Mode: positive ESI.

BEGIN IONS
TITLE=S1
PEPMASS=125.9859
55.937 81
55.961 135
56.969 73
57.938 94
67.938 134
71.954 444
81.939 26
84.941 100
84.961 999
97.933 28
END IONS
Likely inorganic or metal-containing ion. Confidence 0.80. Eluted at 2411 s.

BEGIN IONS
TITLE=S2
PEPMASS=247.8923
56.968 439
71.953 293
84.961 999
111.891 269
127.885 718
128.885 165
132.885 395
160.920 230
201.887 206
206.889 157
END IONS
Likely inorganic or metal-containing ion. Confidence 0.80. Eluted at 2410 s.

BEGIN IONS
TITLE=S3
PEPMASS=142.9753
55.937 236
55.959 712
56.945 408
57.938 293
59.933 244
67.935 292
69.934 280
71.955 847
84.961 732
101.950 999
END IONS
Likely inorganic or metal-containing ion. Confidence 0.80. Eluted at 2410 s.

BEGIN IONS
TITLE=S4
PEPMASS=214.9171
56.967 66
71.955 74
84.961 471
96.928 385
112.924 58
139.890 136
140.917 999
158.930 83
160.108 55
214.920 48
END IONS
Likely inorganic or metal-containing ion. Confidence 0.80. Eluted at 2410 s.

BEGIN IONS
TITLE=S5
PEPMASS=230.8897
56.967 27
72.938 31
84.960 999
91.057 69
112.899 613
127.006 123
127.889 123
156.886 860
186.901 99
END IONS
Likely inorganic or metal-containing ion. Confidence 0.80. Eluted at 2410 s.

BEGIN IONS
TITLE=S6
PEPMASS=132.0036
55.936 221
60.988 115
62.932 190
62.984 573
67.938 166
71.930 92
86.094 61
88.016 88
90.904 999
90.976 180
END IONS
Likely inorganic or metal-containing ion. Confidence 0.80. Eluted at 2410 s.

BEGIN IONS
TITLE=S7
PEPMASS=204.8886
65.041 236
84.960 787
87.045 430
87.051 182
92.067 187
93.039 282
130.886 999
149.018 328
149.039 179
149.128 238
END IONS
Likely inorganic or metal-containing ion. Confidence 0.80. Eluted at 2410 s.

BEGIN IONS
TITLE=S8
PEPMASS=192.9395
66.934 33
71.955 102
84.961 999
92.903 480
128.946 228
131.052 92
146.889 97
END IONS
Likely inorganic or metal-containing ion. Confidence 0.80. Eluted at 2410 s.

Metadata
Source given for the study: vinegar
Instrument: Agilent 5977B,  TripleTOF5600
This injection: material: commercial vinegar
Title: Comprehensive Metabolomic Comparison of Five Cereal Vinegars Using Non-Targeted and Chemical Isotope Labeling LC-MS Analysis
Keywords: GC-MS, LC-MS
Repository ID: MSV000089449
